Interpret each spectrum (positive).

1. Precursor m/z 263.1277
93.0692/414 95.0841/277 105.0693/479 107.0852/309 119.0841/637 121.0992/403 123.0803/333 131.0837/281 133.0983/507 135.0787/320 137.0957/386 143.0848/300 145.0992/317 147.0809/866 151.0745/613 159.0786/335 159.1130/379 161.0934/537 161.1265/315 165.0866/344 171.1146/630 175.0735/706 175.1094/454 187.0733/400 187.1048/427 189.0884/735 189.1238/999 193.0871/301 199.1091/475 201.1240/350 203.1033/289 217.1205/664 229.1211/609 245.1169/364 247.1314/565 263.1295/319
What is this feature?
The ion is C15H19O4+. Estimated probability 1.00. RT = 8.6 min.
Annotated peaks: 93.0692 = C7H9+ | 95.0841 = C7H11+ | 105.0693 = C8H9+ | 107.0852 = C8H11+ | 119.0841 = C9H11+ | 123.0803 = C8H11O+ | 135.0787 = C9H11O+ | 137.0957 = C9H13O+ | 143.0848 = C11H11+ | 147.0809 = C10H11O+ | 151.0745 = C9H11O2+ | 159.0786 = C11H11O+ | 171.1146 = C13H15+ loss of C2H4O4 | 175.0735 = C11H11O2+ loss of C4H8O2 | 175.1094 = C12H15O+ loss of C3H4O3 | 187.0733 = C12H11O2+ loss of C3H8O2 | 189.0884 = C12H13O2+ loss of C3H6O2 | 199.1091 = C14H15O+ loss of CH2O2 + H2O | 217.1205 = C14H17O2+ loss of CH2O2 | 245.1169 = C15H17O3+ loss of H2O | 263.1295 = C15H19O4+ precursor

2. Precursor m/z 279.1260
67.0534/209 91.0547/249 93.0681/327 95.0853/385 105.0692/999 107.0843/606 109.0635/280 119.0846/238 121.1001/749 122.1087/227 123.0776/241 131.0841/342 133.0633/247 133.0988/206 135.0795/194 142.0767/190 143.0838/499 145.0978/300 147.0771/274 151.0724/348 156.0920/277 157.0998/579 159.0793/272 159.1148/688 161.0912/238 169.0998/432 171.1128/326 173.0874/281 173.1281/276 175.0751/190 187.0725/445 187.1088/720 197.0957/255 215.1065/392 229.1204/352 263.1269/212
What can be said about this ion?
By mass alone: 95.0853 C7H11+, 91.0547 C7H7+. Commonly read as 91.0547 (benzyl or tropylium), though other structures fit. RT = 8.6 min

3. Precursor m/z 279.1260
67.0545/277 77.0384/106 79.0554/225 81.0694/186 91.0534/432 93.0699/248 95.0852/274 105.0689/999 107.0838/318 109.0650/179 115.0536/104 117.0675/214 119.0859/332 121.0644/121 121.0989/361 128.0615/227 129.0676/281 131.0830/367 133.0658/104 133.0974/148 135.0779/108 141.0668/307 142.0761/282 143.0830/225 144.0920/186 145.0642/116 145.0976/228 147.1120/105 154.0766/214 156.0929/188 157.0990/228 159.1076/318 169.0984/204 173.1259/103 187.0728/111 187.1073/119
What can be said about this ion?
By mass alone: 119.0859 C9H11+, 95.0852 C7H11+, 93.0699 C7H9+, 77.0384 C6H5+, 67.0545 C5H7+. RT = 8.6 min

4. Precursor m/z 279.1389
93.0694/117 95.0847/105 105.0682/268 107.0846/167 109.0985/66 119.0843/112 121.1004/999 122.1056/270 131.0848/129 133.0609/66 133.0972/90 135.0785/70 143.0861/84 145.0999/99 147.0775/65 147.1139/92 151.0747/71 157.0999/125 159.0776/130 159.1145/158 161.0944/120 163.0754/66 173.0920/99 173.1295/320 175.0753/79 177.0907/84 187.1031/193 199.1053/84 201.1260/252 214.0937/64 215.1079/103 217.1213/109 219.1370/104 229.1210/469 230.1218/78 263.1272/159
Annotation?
By mass alone: 93.0694 C7H9+. RT = 8.7 min

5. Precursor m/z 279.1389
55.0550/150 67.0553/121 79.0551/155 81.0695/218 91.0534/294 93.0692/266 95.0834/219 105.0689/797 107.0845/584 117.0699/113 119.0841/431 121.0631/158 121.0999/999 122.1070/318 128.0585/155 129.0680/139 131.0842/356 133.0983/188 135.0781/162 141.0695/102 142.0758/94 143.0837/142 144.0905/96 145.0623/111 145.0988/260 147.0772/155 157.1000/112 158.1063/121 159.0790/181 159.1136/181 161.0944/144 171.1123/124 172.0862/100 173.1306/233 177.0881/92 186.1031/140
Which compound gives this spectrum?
By mass alone: 141.0695 C11H9+, 117.0699 C9H9+, 81.0695 C6H9+, 79.0551 C6H7+, 67.0553 C5H7+, 55.0550 C4H7+. RT = 8.7 min

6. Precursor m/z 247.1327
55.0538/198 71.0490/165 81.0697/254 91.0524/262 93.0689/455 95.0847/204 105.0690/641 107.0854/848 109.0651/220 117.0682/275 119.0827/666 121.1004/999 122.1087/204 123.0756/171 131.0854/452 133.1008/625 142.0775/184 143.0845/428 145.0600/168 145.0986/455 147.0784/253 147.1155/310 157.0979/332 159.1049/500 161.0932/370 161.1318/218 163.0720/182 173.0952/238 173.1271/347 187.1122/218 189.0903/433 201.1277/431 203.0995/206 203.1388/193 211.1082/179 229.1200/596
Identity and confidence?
Losses from the precursor: CH2O2 to 201.1277, C2H4O2 to 187.1122, C3H2O3 to 161.1318. By mass alone: 161.1318 C12H17+, 107.0854 C8H11+, 81.0697 C6H9+, 55.0538 C4H7+. RT = 8.7 min

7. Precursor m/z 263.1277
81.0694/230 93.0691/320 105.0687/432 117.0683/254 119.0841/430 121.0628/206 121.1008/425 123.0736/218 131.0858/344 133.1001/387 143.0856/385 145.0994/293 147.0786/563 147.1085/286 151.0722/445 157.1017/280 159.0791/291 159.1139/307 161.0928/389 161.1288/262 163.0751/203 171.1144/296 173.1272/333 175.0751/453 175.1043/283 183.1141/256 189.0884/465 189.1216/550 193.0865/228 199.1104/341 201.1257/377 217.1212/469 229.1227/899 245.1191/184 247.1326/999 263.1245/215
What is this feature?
The ion is C15H19O4+. Estimated probability 1.00. RT = 8.8 min.
Annotated peaks: 81.0694 = C6H9+ | 93.0691 = C7H9+ | 105.0687 = C8H9+ | 117.0683 = C9H9+ | 119.0841 = C9H11+ | 121.0628 = C8H9O+ | 143.0856 = C11H11+ | 147.0786 = C10H11O+ | 157.1017 = C12H13+ | 159.0791 = C11H11O+ | 163.0751 = C10H11O2+ | 171.1144 = C13H15+ loss of C2H4O4 | 175.0751 = C11H11O2+ loss of C4H8O2 | 189.0884 = C12H13O2+ loss of C3H6O2 | 193.0865 = C11H13O3+ loss of C4H6O | 199.1104 = C14H15O+ loss of CH2O2 + H2O | 201.1257 = C14H17O+ loss of CH2O3 | 217.1212 = C14H17O2+ loss of CH2O2 | 263.1245 = C15H19O4+ precursor

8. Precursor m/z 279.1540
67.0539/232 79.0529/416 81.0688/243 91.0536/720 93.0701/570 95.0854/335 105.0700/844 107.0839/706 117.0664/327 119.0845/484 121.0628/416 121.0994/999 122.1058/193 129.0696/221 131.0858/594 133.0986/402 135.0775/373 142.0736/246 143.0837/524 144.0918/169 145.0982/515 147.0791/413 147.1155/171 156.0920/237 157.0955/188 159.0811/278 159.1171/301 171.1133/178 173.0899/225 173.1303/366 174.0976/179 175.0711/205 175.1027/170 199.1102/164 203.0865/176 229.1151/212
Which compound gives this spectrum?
By mass alone: 105.0700 C8H9+, 95.0854 C7H11+, 93.0701 C7H9+, 67.0539 C5H7+. RT = 8.8 min

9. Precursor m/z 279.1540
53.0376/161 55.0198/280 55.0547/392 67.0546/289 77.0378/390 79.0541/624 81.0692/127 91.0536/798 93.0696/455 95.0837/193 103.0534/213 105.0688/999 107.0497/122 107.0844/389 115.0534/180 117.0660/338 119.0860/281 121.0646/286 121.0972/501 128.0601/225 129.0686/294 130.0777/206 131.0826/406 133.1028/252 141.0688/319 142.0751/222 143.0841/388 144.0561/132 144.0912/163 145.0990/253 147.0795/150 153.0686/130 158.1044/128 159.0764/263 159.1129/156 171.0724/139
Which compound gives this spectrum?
By mass alone: 93.0696 C7H9+, 79.0541 C6H7+, 67.0546 C5H7+, 55.0547 C4H7+. Formula candidates: C11H23N2O6+ (score 0.27, explains 87%). RT = 8.8 min

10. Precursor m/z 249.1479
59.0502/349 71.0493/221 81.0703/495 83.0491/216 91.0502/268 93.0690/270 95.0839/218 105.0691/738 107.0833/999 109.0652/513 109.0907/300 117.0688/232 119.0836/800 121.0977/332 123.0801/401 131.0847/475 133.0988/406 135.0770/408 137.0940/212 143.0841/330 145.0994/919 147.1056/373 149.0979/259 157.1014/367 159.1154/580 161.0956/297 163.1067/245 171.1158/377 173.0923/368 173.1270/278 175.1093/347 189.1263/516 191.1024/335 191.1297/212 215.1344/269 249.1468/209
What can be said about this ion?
C15H21O3+; most likely C15H20O3 as [M+H]+. No structure assigned. This scan alone may not settle the call. Estimated probability 0.88. RT = 8.8 min.
Annotated peaks: 59.0502 = C3H7O+ | 71.0493 = C4H7O+ | 81.0703 = C6H9+ | 83.0491 = C5H7O+ | 93.0690 = C7H9+ | 95.0839 = C7H11+ | 105.0691 = C8H9+ | 109.0652 = C7H9O+ | 117.0688 = C9H9+ | 119.0836 = C9H11+ | 123.0801 = C8H11O+ | 137.0940 = C9H13O+ | 143.0841 = C11H11+ | 157.1014 = C12H13+ loss of C3H8O3 | 159.1154 = C12H15+ loss of C3H6O3 | 161.0956 = C11H13O+ loss of C4H8O2 | 171.1158 = C13H15+ loss of C2H6O3 | 175.1093 = C12H15O+ loss of C3H6O2 | 189.1263 = C13H17O+ loss of C2H4O2 | 249.1468 = C15H21O3+ precursor

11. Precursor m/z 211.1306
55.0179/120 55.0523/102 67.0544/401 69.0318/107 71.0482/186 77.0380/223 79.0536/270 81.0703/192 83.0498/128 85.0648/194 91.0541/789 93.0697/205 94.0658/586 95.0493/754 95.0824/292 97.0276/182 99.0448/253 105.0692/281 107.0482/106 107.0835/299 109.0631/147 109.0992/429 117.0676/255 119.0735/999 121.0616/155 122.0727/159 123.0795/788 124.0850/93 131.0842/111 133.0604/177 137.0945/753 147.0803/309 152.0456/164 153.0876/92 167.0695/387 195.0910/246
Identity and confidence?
Ion formula probably C12H19O3+. Estimated probability 0.84. RT = 8.9 min.
Annotated peaks: 55.0179 = C3H3O+ | 67.0544 = C5H7+ | 69.0318 = C4H5O+ | 71.0482 = C4H7O+ | 77.0380 = C6H5+ | 79.0536 = C6H7+ | 81.0703 = C6H9+ | 83.0498 = C5H7O+ | 85.0648 = C5H9O+ | 91.0541 = C7H7+ | 93.0697 = C7H9+ | 95.0493 = C6H7O+ | 97.0276 = C5H5O2+ | 99.0448 = C5H7O2+ | 105.0692 = C8H9+ | 107.0482 = C7H7O+ | 107.0835 = C8H11+ | 109.0631 = C7H9O+ | 109.0992 = C8H13+ | 123.0795 = C8H11O+ loss of C4H8O2 | 137.0945 = C9H13O+ loss of C3H6O2 | 147.0803 = C10H11O+ loss of C2H8O2 | 167.0695 = C9H11O3+ loss of C3H8

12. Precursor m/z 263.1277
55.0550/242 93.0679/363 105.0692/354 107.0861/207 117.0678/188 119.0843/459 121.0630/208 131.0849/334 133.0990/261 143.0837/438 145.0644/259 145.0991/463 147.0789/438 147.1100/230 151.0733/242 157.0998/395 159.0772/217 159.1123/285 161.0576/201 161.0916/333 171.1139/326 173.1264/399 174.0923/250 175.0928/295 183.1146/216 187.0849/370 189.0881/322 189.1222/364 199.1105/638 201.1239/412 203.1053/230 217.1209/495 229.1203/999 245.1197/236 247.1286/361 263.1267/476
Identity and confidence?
The ion is C15H19O4+. Estimated probability 1.00. RT = 8.9 min.
Annotated peaks: 55.0550 = C4H7+ | 93.0679 = C7H9+ | 105.0692 = C8H9+ | 107.0861 = C8H11+ | 117.0678 = C9H9+ | 119.0843 = C9H11+ | 121.0630 = C8H9O+ | 143.0837 = C11H11+ | 145.0644 = C10H9O+ | 147.0789 = C10H11O+ | 151.0733 = C9H11O2+ | 157.0998 = C12H13+ | 161.0576 = C10H9O2+ | 183.1146 = C14H15+ loss of CH4O4 | 199.1105 = C14H15O+ loss of CH2O2 + H2O | 203.1053 = C13H15O2+ loss of C2H4O2 | 217.1209 = C14H17O2+ loss of CH2O2 | 263.1267 = C15H19O4+ precursor

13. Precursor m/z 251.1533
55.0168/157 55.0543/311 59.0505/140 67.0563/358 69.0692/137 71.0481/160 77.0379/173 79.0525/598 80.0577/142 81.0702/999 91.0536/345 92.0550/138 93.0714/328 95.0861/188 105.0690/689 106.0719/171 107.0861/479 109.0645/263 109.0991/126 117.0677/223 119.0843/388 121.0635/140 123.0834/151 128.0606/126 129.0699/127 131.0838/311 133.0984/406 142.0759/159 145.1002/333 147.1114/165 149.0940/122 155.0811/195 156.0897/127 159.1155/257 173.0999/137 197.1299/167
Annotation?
By mass alone: 107.0861 C8H11+, 95.0861 C7H11+, 81.0702 C6H9+, 69.0692 C5H9+, 55.0543 C4H7+. RT = 9.0 min

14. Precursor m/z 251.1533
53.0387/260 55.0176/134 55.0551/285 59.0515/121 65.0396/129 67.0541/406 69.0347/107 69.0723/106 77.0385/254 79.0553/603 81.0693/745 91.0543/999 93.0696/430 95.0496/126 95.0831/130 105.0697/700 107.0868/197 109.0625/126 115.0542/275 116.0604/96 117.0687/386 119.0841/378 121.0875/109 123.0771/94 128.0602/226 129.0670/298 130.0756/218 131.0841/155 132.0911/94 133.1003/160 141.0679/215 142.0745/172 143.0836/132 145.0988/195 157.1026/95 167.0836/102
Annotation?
Formula candidates: C17H19N2+ (score 0.88, explains 84%). Top candidate: [M+H]+ of C17H18N2. Under C17H19N2+: assigned ions: 167.0836 C13H11+, 143.0836 C11H11+, 141.0679 C11H9+, 119.0841 C9H11+, 117.0687 C9H9+, 115.0542 C9H7+, 105.0697 C8H9+, 93.0696 C7H9+, 91.0543 C7H7+, 81.0693 C6H9+, 79.0553 C6H7+, 77.0385 C6H5+, 67.0541 C5H7+, 65.0396 C5H5+, 55.0551 C4H7+, 53.0387 C4H5+. RT = 9.0 min

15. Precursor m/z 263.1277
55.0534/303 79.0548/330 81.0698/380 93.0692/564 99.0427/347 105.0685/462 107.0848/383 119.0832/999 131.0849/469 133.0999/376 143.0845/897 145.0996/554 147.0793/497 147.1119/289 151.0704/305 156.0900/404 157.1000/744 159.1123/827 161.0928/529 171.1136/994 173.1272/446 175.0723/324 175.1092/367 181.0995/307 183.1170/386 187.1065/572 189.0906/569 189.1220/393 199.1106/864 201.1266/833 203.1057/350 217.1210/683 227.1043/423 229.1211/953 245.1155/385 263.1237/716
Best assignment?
The ion is C15H19O4+. Estimated probability 0.99. RT = 9.1 min.
Annotated peaks: 55.0534 = C4H7+ | 79.0548 = C6H7+ | 81.0698 = C6H9+ | 93.0692 = C7H9+ | 99.0427 = C5H7O2+ | 105.0685 = C8H9+ | 107.0848 = C8H11+ | 143.0845 = C11H11+ | 147.0793 = C10H11O+ | 157.1000 = C12H13+ | 175.1092 = C12H15O+ loss of C3H4O3 | 181.0995 = C14H13+ loss of CH6O4 | 183.1170 = C14H15+ loss of CH4O4 | 189.0906 = C12H13O2+ loss of C3H6O2 | 199.1106 = C14H15O+ loss of CH2O2 + H2O | 201.1266 = C14H17O+ loss of CH2O3 | 203.1057 = C13H15O2+ loss of C2H4O2 | 217.1210 = C14H17O2+ loss of CH2O2 | 227.1043 = C15H15O2+ loss of 2 H2O | 245.1155 = C15H17O3+ loss of H2O | 263.1237 = C15H19O4+ precursor

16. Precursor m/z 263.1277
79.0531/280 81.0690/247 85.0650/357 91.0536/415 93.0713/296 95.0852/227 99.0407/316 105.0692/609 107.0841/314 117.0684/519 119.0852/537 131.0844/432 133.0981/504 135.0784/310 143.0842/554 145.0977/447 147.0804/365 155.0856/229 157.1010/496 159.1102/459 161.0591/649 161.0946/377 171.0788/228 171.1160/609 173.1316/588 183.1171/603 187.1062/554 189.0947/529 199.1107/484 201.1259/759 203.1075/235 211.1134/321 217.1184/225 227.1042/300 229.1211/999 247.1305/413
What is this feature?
The ion is C15H19O4+. Estimated probability 0.99. RT = 9.2 min.
Annotated peaks: 79.0531 = C6H7+ | 81.0690 = C6H9+ | 85.0650 = C5H9O+ | 91.0536 = C7H7+ | 95.0852 = C7H11+ | 105.0692 = C8H9+ | 107.0841 = C8H11+ | 117.0684 = C9H9+ | 119.0852 = C9H11+ | 135.0784 = C9H11O+ | 143.0842 = C11H11+ | 147.0804 = C10H11O+ | 155.0856 = C12H11+ | 157.1010 = C12H13+ | 161.0591 = C10H9O2+ | 161.0946 = C11H13O+ | 171.0788 = C12H11O+ loss of C3H8O3 | 171.1160 = C13H15+ loss of C2H4O4 | 173.1316 = C13H17+ loss of C2H2O4 | 183.1171 = C14H15+ loss of CH4O4 | 199.1107 = C14H15O+ loss of CH2O2 + H2O | 201.1259 = C14H17O+ loss of CH2O3 | 203.1075 = C13H15O2+ loss of C2H4O2 | 227.1042 = C15H15O2+ loss of 2 H2O

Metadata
Species: Sarcandra hainanensis
Acquired on: 6520B Q-TOF LC/MS
Preparation in this study: Plant extract analysed by UPLC-MS/MS on an Agilent 6520B Q-TOF in positive mode, with separate acquisitions for precursor ranges 200-400, 400-600 and 600-1000.
Material: plant extract
Study: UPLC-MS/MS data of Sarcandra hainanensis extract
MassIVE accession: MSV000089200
